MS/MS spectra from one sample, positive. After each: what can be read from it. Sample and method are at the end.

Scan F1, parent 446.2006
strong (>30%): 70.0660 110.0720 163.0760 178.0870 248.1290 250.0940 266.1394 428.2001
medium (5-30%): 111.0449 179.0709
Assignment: Best ion formula, uncertain: C20H32NO10+. Eluted at 5.6 min.
Annotated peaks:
- 266.1394 C14H20NO4+
- 250.0940 C9H16NO7+
- 248.1290 C14H18NO3+
- 179.0709 C10H11O3+
- 178.0870 C10H12NO2+
- 163.0760 C10H11O2+
- 111.0449 C6H7O2+
- 70.0660 C4H8N+

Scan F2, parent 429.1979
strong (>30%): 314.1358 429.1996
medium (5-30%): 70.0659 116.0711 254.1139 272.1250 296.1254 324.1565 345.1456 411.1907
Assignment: Tentative formulas, best first: C18H29N4O8+ (89% of fragment height). If right, neutral C18H28N4O8, [M+H]+. If C18H29N4O8+: fragment formulas: 411.1907 C18H27N4O7+, 324.1565 C15H22N3O5+, 314.1358 C13H20N3O6+, 296.1254 C13H18N3O5+, 272.1250 C11H18N3O5+, 254.1139 C11H16N3O4+, 116.0711 C5H10NO2+, 70.0659 C4H8N+. Eluted at 5.6 min.

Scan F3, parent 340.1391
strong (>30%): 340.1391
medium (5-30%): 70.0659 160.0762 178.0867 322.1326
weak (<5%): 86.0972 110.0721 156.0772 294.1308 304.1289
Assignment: Best ion formula, uncertain: C16H22NO7+. Eluted at 5.6 min.
Annotated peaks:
- 340.1391 precursor
- 178.0867 C10H12NO2+
- 160.0762 C10H10NO+
- 86.0972 C5H12N+
- 70.0659 C4H8N+

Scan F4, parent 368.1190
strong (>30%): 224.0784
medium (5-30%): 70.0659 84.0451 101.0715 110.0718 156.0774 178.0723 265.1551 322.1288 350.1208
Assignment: Low-mass fragments fit 156.0774 C6H10N3O2+, 110.0718 C5H8N3+, 101.0715 C4H9N2O+, 84.0451 C4H6NO+, 70.0659 C4H8N+. Possible markers: 110.0718 (histidine immonium), 84.0451 (glutamate or glutamine fragment), 70.0659 (proline immonium). Eluted at 5.6 min.

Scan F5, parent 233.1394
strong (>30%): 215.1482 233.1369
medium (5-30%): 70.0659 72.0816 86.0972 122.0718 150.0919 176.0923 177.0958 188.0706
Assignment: Low-mass fragments fit 150.0919 C9H12NO+, 122.0718 C6H8N3+, 86.0972 C5H12N+, 72.0816 C4H10N+, 70.0659 C4H8N+. Possible markers: 86.0972 (leucine or isoleucine immonium), 70.0659 (proline immonium). Eluted at 5.6 min.

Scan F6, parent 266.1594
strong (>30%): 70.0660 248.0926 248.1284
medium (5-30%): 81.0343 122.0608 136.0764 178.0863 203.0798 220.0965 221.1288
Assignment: Best ion formula, uncertain: C11H24NO6+. Eluted at 5.6 min.
Annotated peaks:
- 178.0863 C10H12NO2+ (CH12O4 lost)
- 136.0764 C8H10NO+
- 122.0608 C7H8NO+
- 81.0343 C5H5O+
- 70.0660 C4H8N+

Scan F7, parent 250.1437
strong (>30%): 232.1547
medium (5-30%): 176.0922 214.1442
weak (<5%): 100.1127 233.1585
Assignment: Composition C14H20NO3+; not identified further. Another ion of the same compound would help confirm this. Much of the strong signal is not assigned to this ion. Eluted at 5.6 min.

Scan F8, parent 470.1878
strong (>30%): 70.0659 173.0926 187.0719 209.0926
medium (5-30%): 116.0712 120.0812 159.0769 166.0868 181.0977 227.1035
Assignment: Low-mass fragments fit 173.0926 C7H13N2O3+, 159.0769 C6H11N2O3+, 120.0812 C8H10N+, 116.0712 C5H10NO2+, 70.0659 C4H8N+. Possible markers: 120.0812 (phenylalanine immonium), 70.0659 (proline immonium). Tentative formulas, best first: C19H28N5O9+ (100% of fragment height). Eluted at 5.6 min.

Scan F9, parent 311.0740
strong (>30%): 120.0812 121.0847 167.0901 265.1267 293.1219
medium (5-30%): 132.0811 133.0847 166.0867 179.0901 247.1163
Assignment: Low-mass fragments fit 132.0811 C9H10N+, 120.0812 C8H10N+. Possible markers: 120.0812 (phenylalanine immonium). Eluted at 5.6 min.

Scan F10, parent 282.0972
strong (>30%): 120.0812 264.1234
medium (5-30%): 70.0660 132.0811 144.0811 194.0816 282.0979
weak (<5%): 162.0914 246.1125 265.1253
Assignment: Best ion formula, uncertain: C13H16NO6+. Eluted at 5.6 min.

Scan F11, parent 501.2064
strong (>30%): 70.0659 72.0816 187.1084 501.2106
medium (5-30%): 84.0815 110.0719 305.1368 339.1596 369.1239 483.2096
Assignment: Low-mass fragments fit 110.0719 C5H8N3+, 84.0815 C5H10N+, 72.0816 C4H10N+, 70.0659 C4H8N+. Possible markers: 110.0719 (histidine immonium), 84.0815 (lysine or pipecolate immonium), 70.0659 (proline immonium). Eluted at 5.6 min.

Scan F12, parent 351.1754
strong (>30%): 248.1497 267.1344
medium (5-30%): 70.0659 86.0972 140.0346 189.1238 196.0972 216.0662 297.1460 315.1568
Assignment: Likely formula C14H26N2O8 ([M+H]+, ion C14H27N2O8+). Eluted at 5.6 min.
Annotated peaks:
- 315.1568 C14H23N2O6+ (2 H2O lost)
- 297.1460 C14H21N2O5+ (3 H2O lost)
- 267.1344 C13H19N2O4+ (CH8O4 lost)
- 248.1497 C11H22NO5+
- 189.1238 C8H17N2O3+
- 140.0346 C6H6NO3+
- 86.0972 C5H12N+
- 70.0659 C4H8N+

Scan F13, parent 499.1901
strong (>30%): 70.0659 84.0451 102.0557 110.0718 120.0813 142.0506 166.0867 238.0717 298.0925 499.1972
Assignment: Low-mass fragments fit 142.0506 C6H8NO3+, 120.0813 C8H10N+, 110.0718 C5H8N3+, 102.0557 C4H8NO2+, 84.0451 C4H6NO+, 70.0659 C4H8N+. Possible markers: 120.0813 (phenylalanine immonium), 110.0718 (histidine immonium), 84.0451 (glutamate or glutamine fragment). Eluted at 5.6 min.

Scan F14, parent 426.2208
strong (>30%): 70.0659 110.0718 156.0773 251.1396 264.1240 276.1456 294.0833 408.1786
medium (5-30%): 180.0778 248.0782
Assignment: Likely formula C18H33N3O7 ([M+Na]+, ion C18H33N3NaO7+). Class: Carboxylic acids and derivatives. Another ion of the same compound would help confirm this. Eluted at 5.6 min.
Annotated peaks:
- 276.1456 C12H22NO6+
- 251.1396 C13H19N2O3+
- 248.0782 C9H14NO7+
- 180.0778 C8H10N3O2+
- 156.0773 C6H10N3O2+
- 110.0718 C5H8N3+
- 70.0659 C4H8N+

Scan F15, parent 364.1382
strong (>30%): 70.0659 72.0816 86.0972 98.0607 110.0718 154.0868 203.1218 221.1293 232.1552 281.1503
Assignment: Low-mass fragments fit 154.0868 C8H12NO2+, 110.0718 C5H8N3+, 98.0607 C5H8NO+, 86.0972 C5H12N+, 72.0816 C4H10N+, 70.0659 C4H8N+. Possible markers: 110.0718 (histidine immonium), 86.0972 (leucine or isoleucine immonium), 70.0659 (proline immonium). Eluted at 5.6 min.

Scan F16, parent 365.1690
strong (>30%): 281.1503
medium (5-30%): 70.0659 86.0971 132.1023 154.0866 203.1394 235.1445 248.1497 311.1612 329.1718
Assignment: Low-mass fragments fit 154.0866 C8H12NO2+, 132.1023 C6H14NO2+, 86.0971 C5H12N+, 70.0659 C4H8N+. Possible markers: 70.0659 (proline immonium). Eluted at 5.6 min.

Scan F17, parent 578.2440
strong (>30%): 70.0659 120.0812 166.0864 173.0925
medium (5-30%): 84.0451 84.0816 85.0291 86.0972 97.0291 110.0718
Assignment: Best ion formula, uncertain: C24H37N5NaO10+. Another ion of the same compound would help confirm this. Eluted at 5.6 min.
Annotated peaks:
- 173.0925 C7H13N2O3+
- 166.0864 C9H12NO2+
- 120.0812 C8H10N+
- 110.0718 C5H8N3+
- 97.0291 C5H5O2+
- 86.0972 C5H12N+
- 85.0291 C4H5O2+
- 84.0816 C5H10N+
- 84.0451 C4H6NO+
- 70.0659 C4H8N+

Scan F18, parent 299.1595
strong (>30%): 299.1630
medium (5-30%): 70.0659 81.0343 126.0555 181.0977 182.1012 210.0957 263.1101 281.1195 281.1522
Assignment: Best ion formula, uncertain: C14H23N2O5+. Another ion of the same compound would help confirm this. Eluted at 5.6 min.
Annotated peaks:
- 299.1630 precursor
- 181.0977 C9H13N2O2+
- 126.0555 C6H8NO2+
- 81.0343 C5H5O+
- 70.0659 C4H8N+

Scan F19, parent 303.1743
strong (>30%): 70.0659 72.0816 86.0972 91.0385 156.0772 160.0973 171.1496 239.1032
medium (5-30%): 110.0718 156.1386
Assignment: Low-mass fragments fit 171.1496 C9H19N2O+, 160.0973 C7H14NO3+, 156.1386 C9H18NO+, 86.0972 C5H12N+, 72.0816 C4H10N+, 70.0659 C4H8N+. Possible markers: 86.0972 (leucine or isoleucine immonium), 70.0659 (proline immonium). Eluted at 5.6 min.

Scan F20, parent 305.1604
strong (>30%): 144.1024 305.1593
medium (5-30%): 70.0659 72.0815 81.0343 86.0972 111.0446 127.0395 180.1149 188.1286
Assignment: Tentative formulas, best first: C15H21N4O3+ (89% of fragment height). If right, neutral C15H20N4O3, [M+H]+. If C15H21N4O3+: assigned ions: 188.1286 C9H18NO3+, 144.1024 C7H14NO2+, 127.0395 C6H7O3+, 111.0446 C6H7O2+, 86.0972 C5H12N+, 81.0343 C5H5O+, 72.0815 C4H10N+, 70.0659 C4H8N+. Eluted at 5.6 min.

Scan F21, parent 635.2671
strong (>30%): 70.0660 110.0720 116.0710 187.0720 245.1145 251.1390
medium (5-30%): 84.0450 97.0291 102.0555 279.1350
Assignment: Low-mass fragments fit 116.0710 C5H10NO2+, 110.0720 C5H8N3+, 102.0555 C4H8NO2+, 97.0291 C5H5O2+, 84.0450 C4H6NO+, 70.0660 C4H8N+. Possible markers: 110.0720 (histidine immonium), 84.0450 (glutamate or glutamine fragment), 70.0660 (proline immonium). Tentative formulas, best first: C28H39N6O11+ (100% of fragment height). Eluted at 5.6 min.

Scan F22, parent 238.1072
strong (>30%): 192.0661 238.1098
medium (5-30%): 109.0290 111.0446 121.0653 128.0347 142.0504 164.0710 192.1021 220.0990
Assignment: Likely formula C12H15NO4 ([M+H]+, ion C12H16NO4+). Eluted at 5.6 min.
Annotated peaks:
- 238.1098 precursor
- 192.1021 C11H14NO2+ (CH2O2 lost)
- 192.0661 C10H10NO3+ (C2H6O lost)
- 164.0710 C9H10NO2+ (C3H6O2 lost)
- 142.0504 C6H8NO3+ (C6H8O lost)
- 128.0347 C5H6NO3+
- 121.0653 C8H9O+
- 111.0446 C6H7O2+
- 109.0290 C6H5O2+

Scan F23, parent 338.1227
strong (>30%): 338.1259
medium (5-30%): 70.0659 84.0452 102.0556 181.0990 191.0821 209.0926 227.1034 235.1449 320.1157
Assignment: Best ion formula, uncertain: C16H20NO7+. Another ion of the same compound would help confirm this. Eluted at 5.6 min.

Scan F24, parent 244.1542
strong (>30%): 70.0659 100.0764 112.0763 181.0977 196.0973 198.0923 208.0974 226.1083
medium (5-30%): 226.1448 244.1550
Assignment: Best ion formula, uncertain: C12H22NO4+. The call may need more than this one scan. Eluted at 5.6 min.

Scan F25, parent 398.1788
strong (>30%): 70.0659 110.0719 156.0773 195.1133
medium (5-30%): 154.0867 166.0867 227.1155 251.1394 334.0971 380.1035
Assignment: Low-mass fragments fit 156.0773 C6H10N3O2+, 154.0867 C8H12NO2+, 110.0719 C5H8N3+, 70.0659 C4H8N+. Possible markers: 110.0719 (histidine immonium), 70.0659 (proline immonium). Eluted at 5.6 min.

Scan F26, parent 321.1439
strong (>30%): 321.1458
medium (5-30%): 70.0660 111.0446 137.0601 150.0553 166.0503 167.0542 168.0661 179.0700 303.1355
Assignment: Best ion formula, uncertain: C16H21N2O5+. Eluted at 5.6 min.
Annotated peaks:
- 321.1458 precursor
- 303.1355 C16H19N2O4+ (H2O lost)
- 168.0661 C8H10NO3+
- 166.0503 C8H8NO3+
- 150.0553 C8H8NO2+
- 137.0601 C8H9O2+
- 111.0446 C6H7O2+
- 70.0660 C4H8N+

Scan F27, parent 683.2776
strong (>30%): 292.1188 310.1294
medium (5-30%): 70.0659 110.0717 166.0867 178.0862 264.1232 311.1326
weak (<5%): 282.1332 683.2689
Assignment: Low-mass fragments fit 110.0717 C5H8N3+, 70.0659 C4H8N+. Eluted at 5.6 min.

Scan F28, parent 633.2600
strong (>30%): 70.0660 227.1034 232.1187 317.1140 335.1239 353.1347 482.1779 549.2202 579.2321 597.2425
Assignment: Losses from the precursor: 2 H2O to 597.2425, 3 H2O to 579.2321. Low-mass fragments fit 70.0660 C4H8N+. Possible markers: 70.0660 (proline immonium). Eluted at 5.6 min.

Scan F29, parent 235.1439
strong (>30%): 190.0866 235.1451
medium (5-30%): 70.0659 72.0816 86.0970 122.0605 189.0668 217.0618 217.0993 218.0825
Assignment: Best ion formula, uncertain: C13H19N2O2+. Eluted at 5.6 min.
Annotated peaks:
- 235.1451 precursor
- 190.0866 C11H12NO2+ (C2H7N lost)
- 122.0605 C7H8NO+
- 86.0970 C5H12N+
- 72.0816 C4H10N+
- 70.0659 C4H8N+

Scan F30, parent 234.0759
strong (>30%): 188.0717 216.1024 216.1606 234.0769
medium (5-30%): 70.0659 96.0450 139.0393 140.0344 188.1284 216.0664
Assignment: Best ion formula, uncertain: C12H12NO4+. Eluted at 5.6 min.
Annotated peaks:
- 234.0769 precursor
- 216.0664 C12H10NO3+ (H2O lost)
- 188.0717 C11H10NO2+ (CH2O2 lost)
- 140.0344 C6H6NO3+ (C6H6O lost)
- 139.0393 C7H7O3+ (C5H5NO lost)
- 96.0450 C5H6NO+
- 70.0659 C4H8N+

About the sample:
Source given for the study: cereal vinegar sediment (food)
Instrument: Q Exactive HF-X
Preparation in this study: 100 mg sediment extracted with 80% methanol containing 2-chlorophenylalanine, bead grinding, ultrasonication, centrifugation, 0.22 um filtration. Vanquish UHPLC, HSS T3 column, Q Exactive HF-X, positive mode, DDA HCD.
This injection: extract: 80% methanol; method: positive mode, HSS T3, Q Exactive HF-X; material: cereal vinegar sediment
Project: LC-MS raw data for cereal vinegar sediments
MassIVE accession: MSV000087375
